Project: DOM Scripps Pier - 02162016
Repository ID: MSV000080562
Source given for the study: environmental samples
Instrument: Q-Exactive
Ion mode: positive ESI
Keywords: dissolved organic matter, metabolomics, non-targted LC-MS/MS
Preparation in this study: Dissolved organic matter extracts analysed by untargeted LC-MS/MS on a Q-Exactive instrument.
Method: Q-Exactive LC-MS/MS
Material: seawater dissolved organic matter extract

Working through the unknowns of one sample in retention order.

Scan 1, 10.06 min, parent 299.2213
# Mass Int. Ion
81.0702 81 C6H9+
93.0700 63 C7H9+
95.0857 85 C7H11+
107.0857 73 C8H11+ (C9H20O4 lost)
109.1014 53 C8H13+ (C9H18O4 lost)
119.0858 56 C9H11+ (C8H20O4 lost)
121.1013 86 C9H13+ (C8H18O4 lost)
133.1014 77 C10H13+ (C7H18O4 lost)
147.1172 49 C11H15+ (C6H16O4 lost)
235.1695 72 C15H23O2+ (C2H8O2 lost)
249.1852 46 C16H25O2+ (CH6O2 lost)
263.2007 100 C17H27O2+ (2 H2O lost)
267.1959 95 C16H27O3+ (CH4O lost)
282.2796 72
Call: Ion formula C17H31O4+; adduct and structure open. A better scan would help confirm this.

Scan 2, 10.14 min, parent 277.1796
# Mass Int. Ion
81.0701 23 C6H9+ (C11H16O3 lost)
95.0856 23 C7H11+ (C10H14O3 lost)
121.1012 20 C9H13+ (C8H12O3 lost)
147.0443 20 C9H7O2+ (C8H18O lost)
157.1014 30 C12H13+ (C5H12O3 lost)
165.0548 35 C9H9O3+ (C8H16 lost)
185.1327 26 C14H17+ (C3H8O3 lost)
199.1482 36 C15H19+ (C2H6O3 lost)
203.1069 28 C13H15O2+ (C4H10O lost)
217.1589 29 C15H21O+ (C2H4O2 lost)
241.1954 100
245.1539 53 C16H21O2+ (CH4O lost)
259.2058 55
277.1798 34 C17H25O3+ (precursor)
Call: Ion formula probably C17H25O3+.
Candidates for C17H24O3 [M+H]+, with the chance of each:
  C=C1CCC=C(C)C(=O)C(OC(C)=O)C2C1CC2(C)C: 20%
  C=C1CC(OC(C)=O)C2C3C(=O)CC(C)C12CC3(C)C: 5%
  CC(=O)OC1OC=CC12CC1C=C(C)CCC1C2(C)C: 4%
  not listed: 71%

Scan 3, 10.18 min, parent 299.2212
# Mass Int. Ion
81.0701 13 C6H9+
93.0700 8 C7H9+
95.0857 15 C7H11+
107.0856 11 C8H11+ (C9H20O4 lost)
109.0650 9 C7H9O+ (C10H22O3 lost)
109.1012 9 C8H13+ (C9H18O4 lost)
119.0857 8 C9H11+ (C8H20O4 lost)
121.1013 10 C9H13+ (C8H18O4 lost)
133.1012 11 C10H13+ (C7H18O4 lost)
199.0734 9
239.2002 11 C15H27O2+ (C2H4O2 lost)
249.1850 78 C16H25O2+ (CH6O2 lost)
267.1955 100 C16H27O3+ (CH4O lost)
281.2129 8
Call: Likely formula C17H30O4 ([M+H]+, ion C17H31O4+).
